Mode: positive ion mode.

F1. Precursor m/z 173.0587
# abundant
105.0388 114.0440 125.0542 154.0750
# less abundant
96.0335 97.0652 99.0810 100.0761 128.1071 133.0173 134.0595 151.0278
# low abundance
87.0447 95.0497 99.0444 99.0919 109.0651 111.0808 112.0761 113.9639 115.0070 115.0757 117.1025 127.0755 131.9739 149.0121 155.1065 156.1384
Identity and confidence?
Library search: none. No confident formula. Small ions: 100.0761 C5H10NO+, 97.0652 C6H9O+. It comes off at 39 s.

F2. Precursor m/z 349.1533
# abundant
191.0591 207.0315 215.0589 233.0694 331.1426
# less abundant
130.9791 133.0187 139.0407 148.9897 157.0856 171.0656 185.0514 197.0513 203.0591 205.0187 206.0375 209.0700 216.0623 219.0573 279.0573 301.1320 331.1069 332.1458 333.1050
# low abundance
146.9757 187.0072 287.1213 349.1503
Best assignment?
Reads as metal adduct ion. (p = 0.55). It comes off at 43 s.

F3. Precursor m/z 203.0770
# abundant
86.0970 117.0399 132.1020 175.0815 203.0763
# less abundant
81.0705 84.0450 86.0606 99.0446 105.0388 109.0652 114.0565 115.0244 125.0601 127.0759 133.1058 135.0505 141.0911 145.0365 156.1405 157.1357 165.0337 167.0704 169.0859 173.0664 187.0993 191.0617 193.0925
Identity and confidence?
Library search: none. No confident formula. Neutral losses: CO to 175.0815. Small ions: 132.1020 C6H14NO2+. It comes off at 44 s.

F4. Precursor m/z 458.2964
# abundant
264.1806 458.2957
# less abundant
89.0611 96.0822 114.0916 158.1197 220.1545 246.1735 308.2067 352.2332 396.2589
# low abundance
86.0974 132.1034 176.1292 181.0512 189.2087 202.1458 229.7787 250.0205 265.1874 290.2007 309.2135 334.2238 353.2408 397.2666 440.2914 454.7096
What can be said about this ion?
C20H44NO10+; most likely C20H43NO10 as [M+H]+. No structure assigned. (p = 0.79). It comes off at 93 s.
Candidates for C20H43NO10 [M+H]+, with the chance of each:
- OCCOCCOCCOCCN(CCOCCOCCO)CCOCCOCCO (in silico): 0.15
- OCCOCCOCCOCCN(CCOCCO)CCOCCOCCOCCO (in silico): 0.03
- none of these: 0.82
Assigned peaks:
- 458.2957 precursor
- 396.2589 C18H38NO8+ (C2H6O2 lost)
- 352.2332 C16H34NO7+ (C4H10O3 lost)
- 308.2067 C14H30NO6+ (C6H14O4 lost)
- 264.1806 C12H26NO5+ (C8H18O5 lost)
- 220.1545 C10H22NO4+
- 176.1292 C8H18NO3+
- 114.0916 C6H12NO+
- 86.0974 C5H12N+

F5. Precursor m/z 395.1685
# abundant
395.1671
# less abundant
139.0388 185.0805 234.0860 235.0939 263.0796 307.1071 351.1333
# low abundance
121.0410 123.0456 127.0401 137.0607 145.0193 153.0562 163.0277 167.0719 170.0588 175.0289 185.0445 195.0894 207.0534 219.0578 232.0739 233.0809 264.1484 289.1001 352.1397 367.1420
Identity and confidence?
Ion formula probably C15H32KO9+. This ion alone may not settle the call. It comes off at 107 s.

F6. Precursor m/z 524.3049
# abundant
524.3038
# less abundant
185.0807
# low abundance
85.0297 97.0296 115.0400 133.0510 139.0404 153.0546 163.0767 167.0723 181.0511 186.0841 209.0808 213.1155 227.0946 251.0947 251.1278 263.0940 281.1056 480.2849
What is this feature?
C22H47NNaO11+; most likely C22H47NO11 as [M+Na]+. No structure assigned. This ion alone may not settle the call. (p = 0.80). It comes off at 108 s.
Assigned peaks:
- 524.3038 precursor
- 213.1155 C14H15NO+•
- 209.0808 C11H13O4+
- 185.0807 C9H13O4+
- 153.0546 C8H9O3+

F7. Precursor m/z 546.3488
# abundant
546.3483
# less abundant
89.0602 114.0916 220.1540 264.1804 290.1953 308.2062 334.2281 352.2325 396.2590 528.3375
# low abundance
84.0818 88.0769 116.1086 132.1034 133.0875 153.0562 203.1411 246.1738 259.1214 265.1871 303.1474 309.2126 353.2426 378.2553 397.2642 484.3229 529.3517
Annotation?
C24H52NO12+; most likely C24H51NO12 as [M+H]+. No structure assigned. (p = 0.76). It comes off at 118 s.
Assigned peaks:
- 546.3483 precursor
- 528.3375 C24H50NO11+ (H2O lost)
- 396.2590 C18H38NO8+ (C6H14O4 lost)
- 352.2325 C16H34NO7+ (C8H18O5 lost)
- 308.2062 C14H30NO6+
- 264.1804 C12H26NO5+
- 220.1540 C10H22NO4+
- 114.0916 C6H12NO+
- 89.0602 C4H9O2+
- 84.0818 C5H10N+

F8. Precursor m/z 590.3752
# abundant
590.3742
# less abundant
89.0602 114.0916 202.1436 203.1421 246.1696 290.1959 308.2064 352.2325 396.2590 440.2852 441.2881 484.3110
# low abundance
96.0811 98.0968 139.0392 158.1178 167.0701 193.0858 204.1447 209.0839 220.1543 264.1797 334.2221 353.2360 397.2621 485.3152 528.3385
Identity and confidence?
Ion formula probably C26H56NO13+. (p = 0.59). It comes off at 121 s.
Candidates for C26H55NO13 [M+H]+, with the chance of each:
- OCCOCCOCCOCCOCCOCCNCCOCCOCCOCCOCCOCCOCCO: 0.15
- OCCOCCOCCOCCOCCN(CCOCCOCCOCCO)CCOCCOCCOCCO (in silico): 0.09
- none of these: 0.76
Assigned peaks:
- 590.3742 precursor
- 528.3385 C24H50NO11+ (C2H6O2 lost)
- 484.3110 C22H46NO10+ (C4H10O3 lost)
- 440.2852 C20H42NO9+ (C6H14O4 lost)
- 396.2590 C18H38NO8+ (C8H18O5 lost)
- 352.2325 C16H34NO7+
- 308.2064 C14H30NO6+
- 290.1959 C14H28NO5+
- 246.1696 C12H24NO4+
- 220.1543 C10H22NO4+
- 209.0839 C14H11NO+•
- 202.1436 C10H20NO3+
- 193.0858 C11H13O3+
- 167.0701 C9H11O3+
- 158.1178 C8H16NO2+
- 139.0392 C7H7O3+
- 114.0916 C6H12NO+
- 98.0968 C6H12N+
- 96.0811 C6H10N+
- 89.0602 C4H9O2+

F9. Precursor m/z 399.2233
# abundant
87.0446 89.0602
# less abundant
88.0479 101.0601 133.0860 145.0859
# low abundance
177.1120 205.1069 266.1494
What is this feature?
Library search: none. Ranked ion formulas (unconfirmed): C17H35O10+, score 0.41. Small ions: 145.0859 C7H13O3+, 101.0601 C5H9O2+, 89.0602 C4H9O2+, 87.0446 C4H7O2+. It comes off at 134 s.

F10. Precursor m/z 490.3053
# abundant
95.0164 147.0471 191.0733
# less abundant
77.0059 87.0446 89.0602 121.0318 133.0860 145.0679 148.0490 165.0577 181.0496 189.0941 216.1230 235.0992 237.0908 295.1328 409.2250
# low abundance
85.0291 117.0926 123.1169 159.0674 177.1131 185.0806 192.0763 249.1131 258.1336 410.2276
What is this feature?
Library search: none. No confident formula. Small ions: 89.0602 C4H9O2+, 87.0446 C4H7O2+. It comes off at 144 s.

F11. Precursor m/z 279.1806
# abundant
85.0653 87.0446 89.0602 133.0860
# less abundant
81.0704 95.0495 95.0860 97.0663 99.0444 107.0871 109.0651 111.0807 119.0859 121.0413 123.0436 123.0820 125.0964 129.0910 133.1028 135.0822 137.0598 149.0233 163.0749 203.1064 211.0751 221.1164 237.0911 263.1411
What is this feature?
C13H27O6+; most likely C13H26O6 as [M+H]+. No structure assigned. (p = 0.74). It comes off at 148 s.
Assigned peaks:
- 163.0749 C10H11O2+ (C3H16O4 lost)
- 137.0598 C8H9O2+ (C5H18O4 lost)
- 129.0910 C7H13O2+ (C6H14O4 lost)
- 125.0964 C8H13O+ (C5H14O5 lost)
- 123.0436 C7H7O2+ (C6H20O4 lost)
- 119.0859 C9H11+ (C4H16O6 lost)
- 111.0807 C7H11O+ (C6H16O5 lost)
- 109.0651 C7H9O+ (C6H18O5 lost)
- 99.0444 C5H7O2+ (C8H20O4 lost)
- 95.0860 C7H11+ (C6H16O6 lost)
- 95.0495 C6H7O+ (C7H20O5 lost)
- 89.0602 C4H9O2+ (C9H18O4 lost)
- 87.0446 C4H7O2+ (C9H20O4 lost)
- 85.0653 C5H9O+ (C8H18O5 lost)
- 81.0704 C6H9+ (C7H18O6 lost)

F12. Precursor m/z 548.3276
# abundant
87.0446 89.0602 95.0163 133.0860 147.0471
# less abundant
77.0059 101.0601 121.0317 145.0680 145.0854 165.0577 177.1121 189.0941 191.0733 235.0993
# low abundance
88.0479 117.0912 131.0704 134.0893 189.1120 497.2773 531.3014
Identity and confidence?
Ion formula probably C23H50NO13+. A better scan would help confirm this. (p = 0.81). It comes off at 152 s.
Assigned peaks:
- 191.0733 C14H9N+•
- 177.1121 C8H17O4+
- 145.0854 C7H13O3+
- 101.0601 C5H9O2+
- 89.0602 C4H9O2+
- 87.0446 C4H7O2+

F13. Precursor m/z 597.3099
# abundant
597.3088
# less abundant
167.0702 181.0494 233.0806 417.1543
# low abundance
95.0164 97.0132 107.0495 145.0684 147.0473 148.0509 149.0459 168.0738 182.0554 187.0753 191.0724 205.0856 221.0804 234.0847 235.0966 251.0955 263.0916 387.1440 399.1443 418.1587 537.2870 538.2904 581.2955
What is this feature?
C25H50NaO14+; most likely C25H50O14 as [M+Na]+. No structure assigned. This ion alone may not settle the call. (p = 0.73). It comes off at 157 s.
Assigned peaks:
- 597.3088 precursor
- 537.2870 C23H46NaO12+ (C2H4O2 lost)
- 263.0916 C14H15O5+
- 235.0966 C13H15O4+
- 233.0806 C13H13O4+
- 221.0804 C12H13O4+
- 205.0856 C12H13O3+
- 187.0753 C12H11O2+
- 181.0494 C9H9O4+
- 167.0702 C9H11O3+
- 107.0495 C7H7O+
- 97.0132 CH5O5+

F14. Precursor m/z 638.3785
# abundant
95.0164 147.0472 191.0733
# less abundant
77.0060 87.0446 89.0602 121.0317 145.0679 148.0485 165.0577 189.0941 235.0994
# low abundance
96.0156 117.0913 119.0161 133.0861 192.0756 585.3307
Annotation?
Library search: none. No confident formula. Small ions: 89.0602 C4H9O2+, 87.0446 C4H7O2+. It comes off at 161 s.

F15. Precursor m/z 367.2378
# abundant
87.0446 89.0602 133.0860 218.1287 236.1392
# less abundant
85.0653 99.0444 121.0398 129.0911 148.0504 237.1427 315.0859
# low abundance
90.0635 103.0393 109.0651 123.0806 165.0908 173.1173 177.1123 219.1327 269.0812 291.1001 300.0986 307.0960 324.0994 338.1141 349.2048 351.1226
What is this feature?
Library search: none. No confident formula. Small ions: 129.0911 C7H13O2+, 99.0444 C5H7O2+, 89.0602 C4H9O2+, 87.0446 C4H7O2+, 85.0653 C5H9O+. It comes off at 162 s.

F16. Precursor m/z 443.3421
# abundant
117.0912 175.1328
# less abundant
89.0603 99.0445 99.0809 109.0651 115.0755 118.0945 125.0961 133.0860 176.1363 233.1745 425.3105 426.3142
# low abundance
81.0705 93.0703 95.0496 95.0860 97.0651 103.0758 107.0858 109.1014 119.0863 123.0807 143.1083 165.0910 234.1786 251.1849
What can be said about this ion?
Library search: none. No confident formula. Small ions: 125.0961 C8H13O+, 117.0912 C6H13O2+, 115.0755 C6H11O2+, 109.0651 C7H9O+, 99.0809 C6H11O+, 99.0445 C5H7O2+, 89.0603 C4H9O2+. It comes off at 216 s.

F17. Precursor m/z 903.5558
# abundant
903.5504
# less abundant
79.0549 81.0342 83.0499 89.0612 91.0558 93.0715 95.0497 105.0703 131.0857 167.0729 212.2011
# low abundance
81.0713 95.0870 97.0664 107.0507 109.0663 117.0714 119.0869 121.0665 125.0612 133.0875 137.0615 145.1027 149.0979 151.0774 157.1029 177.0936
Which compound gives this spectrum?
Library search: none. No confident formula. Small ions: 131.0857 C10H11+, 105.0703 C8H9+, 95.0497 C6H7O+, 83.0499 C5H7O+, 81.0342 C5H5O+, 79.0549 C6H7+. It comes off at 224 s.

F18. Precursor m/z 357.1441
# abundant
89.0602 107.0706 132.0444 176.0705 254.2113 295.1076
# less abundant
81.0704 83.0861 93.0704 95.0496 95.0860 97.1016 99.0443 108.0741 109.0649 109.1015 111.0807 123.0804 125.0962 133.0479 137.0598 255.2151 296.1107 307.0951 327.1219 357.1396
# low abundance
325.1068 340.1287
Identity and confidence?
Ion formula probably C19H21N2O5+. (p = 0.59). It comes off at 234 s.
Assigned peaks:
- 295.1076 C17H15N2O3+ (C2H6O2 lost)
- 176.0705 C10H10NO2+ (C9H11NO3 lost)
- 137.0598 C8H9O2+
- 132.0444 C8H6NO+
- 125.0962 C8H13O+
- 123.0804 C8H11O+
- 111.0807 C7H11O+
- 109.1015 C8H13+
- 109.0649 C7H9O+
- 107.0706 C4H11O3+
- 99.0443 C5H7O2+
- 97.1016 C7H13+
- 95.0860 C7H11+
- 95.0496 C6H7O+
- 93.0704 C7H9+
- 83.0861 C6H11+
- 81.0704 C6H9+

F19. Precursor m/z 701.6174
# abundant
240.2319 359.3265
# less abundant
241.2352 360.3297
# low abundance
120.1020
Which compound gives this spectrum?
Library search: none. Ranked ion formulas (unconfirmed): C44H81N2O4+, score 0.11. It comes off at 259 s.

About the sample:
Listed for the study as a whole: Homo sapiens, environmental samples
MS platform: Orbitrap (Q-Exactive)
Study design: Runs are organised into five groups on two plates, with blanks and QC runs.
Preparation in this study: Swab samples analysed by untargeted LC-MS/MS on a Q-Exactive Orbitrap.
Material: swab
